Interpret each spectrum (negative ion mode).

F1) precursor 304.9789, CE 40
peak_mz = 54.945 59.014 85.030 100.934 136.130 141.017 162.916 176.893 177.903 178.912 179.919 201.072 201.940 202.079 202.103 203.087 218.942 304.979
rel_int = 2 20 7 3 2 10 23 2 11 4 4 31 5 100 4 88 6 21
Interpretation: No confident match or formula. Observed at 1.5 min.

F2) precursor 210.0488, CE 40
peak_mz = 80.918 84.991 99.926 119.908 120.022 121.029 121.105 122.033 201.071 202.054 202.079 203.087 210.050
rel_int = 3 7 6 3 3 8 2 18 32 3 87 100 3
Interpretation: Tentative composition C10H9O5-. The selected precursor is its M+1 isotope peak. The spectrum may be mixed. Observed at 1.5 min.

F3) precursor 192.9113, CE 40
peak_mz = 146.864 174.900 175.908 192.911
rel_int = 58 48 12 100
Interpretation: Reads as inorganic or metal-containing ion. Estimated probability 0.80. The spectrum may be mixed. Observed at 1.5 min.

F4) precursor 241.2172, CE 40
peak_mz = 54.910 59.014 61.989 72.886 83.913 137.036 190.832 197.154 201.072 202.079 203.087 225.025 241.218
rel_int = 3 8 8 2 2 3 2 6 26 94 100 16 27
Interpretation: Composition C15H29O2-; not identified further. Some main peaks are unassigned, so the spectrum may be mixed. The spectrum may be mixed. Observed at 1.6 min.

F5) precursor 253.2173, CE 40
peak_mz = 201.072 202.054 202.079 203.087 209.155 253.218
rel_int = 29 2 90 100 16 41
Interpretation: C16H29O2-; most likely C16H30O2 as [M-H]-. No structure assigned. Some main peaks are unassigned, so the spectrum may be mixed. The spectrum may be mixed. Observed at 1.6 min.

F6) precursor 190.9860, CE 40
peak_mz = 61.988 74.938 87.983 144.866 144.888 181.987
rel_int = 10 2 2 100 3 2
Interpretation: Reads as inorganic or metal-containing ion. Estimated probability 0.80. The spectrum may be mixed. Observed at 1.6 min.

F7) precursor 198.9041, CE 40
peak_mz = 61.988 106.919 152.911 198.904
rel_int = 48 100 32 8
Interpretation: Reads as inorganic or metal-containing ion. Estimated probability 0.80. Observed at 1.6 min.

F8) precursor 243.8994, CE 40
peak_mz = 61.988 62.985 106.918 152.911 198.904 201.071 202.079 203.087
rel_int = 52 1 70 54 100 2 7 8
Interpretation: Reads as inorganic or metal-containing ion. Estimated probability 0.80. Observed at 1.6 min.

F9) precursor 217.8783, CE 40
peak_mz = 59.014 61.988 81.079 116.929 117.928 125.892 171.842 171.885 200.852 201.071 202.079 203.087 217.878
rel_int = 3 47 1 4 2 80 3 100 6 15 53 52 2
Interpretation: Reads as inorganic or metal-containing ion. Estimated probability 0.80. Observed at 1.6 min.

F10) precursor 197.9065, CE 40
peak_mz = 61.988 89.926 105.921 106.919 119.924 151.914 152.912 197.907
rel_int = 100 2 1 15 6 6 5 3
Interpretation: Reads as inorganic or metal-containing ion. Estimated probability 0.80. Observed at 1.6 min.

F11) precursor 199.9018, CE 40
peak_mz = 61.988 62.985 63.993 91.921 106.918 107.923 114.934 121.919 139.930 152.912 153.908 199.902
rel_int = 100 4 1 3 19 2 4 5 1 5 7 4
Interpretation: Reads as inorganic or metal-containing ion. Estimated probability 0.80. Observed at 1.6 min.

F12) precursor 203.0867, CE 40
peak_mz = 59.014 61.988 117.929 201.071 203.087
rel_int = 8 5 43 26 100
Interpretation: Tentative composition C16H11-. Observed at 1.6 min.

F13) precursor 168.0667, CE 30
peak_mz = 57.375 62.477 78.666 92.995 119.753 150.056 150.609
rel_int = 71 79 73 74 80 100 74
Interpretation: Composition C8H10NO3-; not identified further. This scan alone may not settle the call. Some main peaks are unassigned, so the spectrum may be mixed. Observed at 1.6 min.

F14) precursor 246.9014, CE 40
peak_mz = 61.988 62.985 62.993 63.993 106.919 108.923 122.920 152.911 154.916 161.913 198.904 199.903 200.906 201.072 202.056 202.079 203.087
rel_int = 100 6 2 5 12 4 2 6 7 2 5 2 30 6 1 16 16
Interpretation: Reads as inorganic or metal-containing ion. Estimated probability 0.80. The spectrum may be mixed. Observed at 1.6 min.

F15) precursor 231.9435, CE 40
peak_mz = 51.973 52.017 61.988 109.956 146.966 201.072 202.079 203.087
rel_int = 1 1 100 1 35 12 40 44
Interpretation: Reads as salt cluster ion (N3O9Na2-). Estimated probability 0.97. Observed at 1.6 min.

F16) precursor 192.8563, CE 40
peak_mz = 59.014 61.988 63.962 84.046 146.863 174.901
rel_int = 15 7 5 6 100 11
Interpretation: Reads as inorganic or metal-containing ion. Estimated probability 0.80. The spectrum may be mixed. Observed at 1.6 min.

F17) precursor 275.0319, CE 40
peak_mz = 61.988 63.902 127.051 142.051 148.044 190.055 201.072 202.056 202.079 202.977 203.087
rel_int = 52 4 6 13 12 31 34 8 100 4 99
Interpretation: Unknown. Observed at 1.7 min.

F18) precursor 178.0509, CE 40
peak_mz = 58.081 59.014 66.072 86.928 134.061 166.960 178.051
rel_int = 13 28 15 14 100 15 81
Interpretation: Losses from the precursor: CO2 to 134.061. Observed at 1.7 min.

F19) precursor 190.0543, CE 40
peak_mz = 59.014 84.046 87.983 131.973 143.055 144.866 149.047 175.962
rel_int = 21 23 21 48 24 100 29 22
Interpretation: Composition C7H12NO3S-; not identified further. This scan alone may not settle the call. Some main peaks are unassigned, so the spectrum may be mixed. Observed at 1.7 min.

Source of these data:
Acquired on: Thermo Orbitrap Exploris 120
Run type: pooled QC
This injection: chromatography: HILIC; Atlantis Premier BEH Z-HILIC Column (2.1 × 100 mm, 1.7 μm); material: Colon
Dataset: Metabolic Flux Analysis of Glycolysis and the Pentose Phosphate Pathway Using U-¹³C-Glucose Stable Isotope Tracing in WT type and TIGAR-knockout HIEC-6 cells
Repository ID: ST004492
